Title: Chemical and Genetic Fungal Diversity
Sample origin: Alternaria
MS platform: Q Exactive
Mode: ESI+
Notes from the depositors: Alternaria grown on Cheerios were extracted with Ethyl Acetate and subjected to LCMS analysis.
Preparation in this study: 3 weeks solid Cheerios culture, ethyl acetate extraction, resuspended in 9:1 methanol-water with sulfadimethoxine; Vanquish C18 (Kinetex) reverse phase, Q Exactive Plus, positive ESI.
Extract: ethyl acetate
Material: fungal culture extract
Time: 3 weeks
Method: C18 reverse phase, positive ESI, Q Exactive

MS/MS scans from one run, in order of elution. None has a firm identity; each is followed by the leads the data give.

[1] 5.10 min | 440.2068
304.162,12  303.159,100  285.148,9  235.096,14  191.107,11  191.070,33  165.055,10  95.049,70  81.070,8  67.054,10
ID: Best ion formula, uncertain: C25H30NO6+.
Assigned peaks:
  303.159 C18H23O4+
  285.148 C18H21O3+
  235.096 C13H15O4+
  191.107 C12H15O2+
  191.070 C11H11O3+
  165.055 C9H9O3+
  95.049 C6H7O+
  81.070 C6H9+
  67.054 C5H7+

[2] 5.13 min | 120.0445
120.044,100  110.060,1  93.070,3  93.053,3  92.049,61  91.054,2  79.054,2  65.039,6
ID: [M+H-H2O]+ of C7H7NO2; probably 2-Aminobenzoic acid, Nc1ccccc1C(=O)O or a near isomer.
Assigned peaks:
  120.044 precursor
  92.049 C6H6N+ (loss of CO)
  65.039 C5H5+ (loss of C2HNO)
Ranked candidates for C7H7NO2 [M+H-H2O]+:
  2-Aminobenzoic acid, Nc1ccccc1C(=O)O: 0.46
  not listed: 0.54

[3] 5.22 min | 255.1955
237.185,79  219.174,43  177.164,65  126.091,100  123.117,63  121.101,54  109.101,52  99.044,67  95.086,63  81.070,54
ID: Losses from the precursor: H2O to 237.185, 2 H2O to 219.174. Small ions: 123.117 C9H15+, 109.101 C8H13+, 99.044 C5H7O2+, 95.086 C7H11+, 81.070 C6H9+. Formula: undetermined. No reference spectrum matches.
